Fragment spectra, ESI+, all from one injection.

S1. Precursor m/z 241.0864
81.0355 4
103.0546 15 C8H7+
131.0490 22 C9H7O+
137.0238 100 C7H5O3+
138.0288 4
167.0853 9 C13H11+ loss of C2H2O3
195.0791 6
223.0754 4 C15H11O2+ loss of H2O
241.0849 8 C15H13O3+ precursor
Call: Tentatively 7-Hydroxyflavanone, O=C1CC(c2ccccc2)Oc2cc(O)ccc21 or a related isomer (C15H12O3, [M+H]+). Estimated probability 0.70. Retention 369 s.
Candidates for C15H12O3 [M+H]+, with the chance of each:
  7-Hydroxyflavanone, O=C1CC(c2ccccc2)Oc2cc(O)ccc21: 14%
  6-Hydroxyflavanone, O=C1CC(c2ccccc2)Oc2ccc(O)cc21: 12%
  2',4'-Dihydroxychalcone, O=C(C=Cc1ccccc1)c1ccc(O)cc1O: 8%
  other: 66%

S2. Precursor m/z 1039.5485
127.0392 7 C6H7O3+
141.0186 5 C6H5O4+
145.0501 24 C6H9O4+
147.0658 7 C6H11O4+
203.1792 6 C15H23+
217.1949 8 C16H25+
405.3521 19 C30H45+
406.3564 6
423.3625 100 C30H47O+
424.3648 31
441.3739 7 C30H49O2+
567.4043 15
581.3835 7 C36H53O6+
599.3939 7 C36H55O7+
Call: Likely 3-Rha(1-2)Ara(1-2)GluA-22-DDMP Soyasaponenol B (NMR), CC1=C(O)C(=O)CC(OC2CC(C)(C)CC3C4=CCC5C6(C)CCC(OC7OC(C(=O)O)C(O)C(O)C7OC7OCC(O)C(O)C7OC7OC(C)C(O)C(O)C7O)C(C)(CO)C6CCC5(C)C4(C)CCC23C)O1 or a close isomer (C53H82O20, [M+H]+). Estimated probability 0.80. Retention 371 s.
Candidates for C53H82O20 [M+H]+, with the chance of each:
  3-Rha(1-2)Ara(1-2)GluA-22-DDMP Soyasaponenol B (NMR), CC1=C(O)C(=O)CC(OC2CC(C)(C)CC3C4=CCC5C6(C)CCC(OC7OC(C(=O)O)C(O)C(O)C7OC7OCC(O)C(O)C7OC7OC(C)C(O)C(O)C7O)C(C)(CO)C6CCC5(C)C4(C)CCC23C)O1: 80%
  other: 20%

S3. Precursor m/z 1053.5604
127.0384 9 C6H7O3+
129.0529 7
141.0173 6
145.0509 26
203.1803 6 C15H23+
205.1606 7
217.1946 7 C16H25+
405.3503 25
406.3531 11
423.3644 100 C30H47O+
424.3622 30
567.3990 6
581.3842 10 C36H53O6+
599.3923 12
Call: Best ion formula, uncertain: C54H85O20+. Estimated probability 0.79. Retention 383 s.

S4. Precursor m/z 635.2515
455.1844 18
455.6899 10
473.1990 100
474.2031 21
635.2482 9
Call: Neutral losses: C6H10O5 to 473.1990. Ranked ion formulas (unconfirmed): C31H40N4NaO7S+ (90% of fragment height). Retention 397 s.

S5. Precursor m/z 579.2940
98.9841 13 H4O4P+
105.0719 5
109.1019 13 C8H13+
137.1322 8 C10H17+
147.1155 6
155.0104 100 C3H8O5P+
245.2281 8
263.2380 23 C18H31O+
337.2701 17
Call: Best ion formula, uncertain: C27H48O11P+. Estimated probability 0.80. Retention 399 s.

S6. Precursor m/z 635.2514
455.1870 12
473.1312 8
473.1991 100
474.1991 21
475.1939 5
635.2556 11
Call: Neutral losses: C6H10O5 to 473.1991. Ranked ion formulas (unconfirmed): C23H43N2O18+ (100% of fragment height). Retention 399 s.

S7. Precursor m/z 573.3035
155.0094 11
313.2744 100 C19H37O3+
314.2766 22
Call: Likely the lipid LPI 16:0 (C25H49O12P, [M+H]+). Estimated probability 0.90. Retention 411 s.

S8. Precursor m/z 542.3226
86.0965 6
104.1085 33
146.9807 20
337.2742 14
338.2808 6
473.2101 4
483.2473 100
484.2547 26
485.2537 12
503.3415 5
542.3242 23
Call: Ion formula C26H50NNaO7P+; adduct and structure open. Retention 411 s.

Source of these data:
Source given for the study: food metagenome
Instrument: maXis
Extract: ethanol-water
Material: food
Method: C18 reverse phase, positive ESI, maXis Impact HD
Title: GFOP - Food - Plate1-26;28
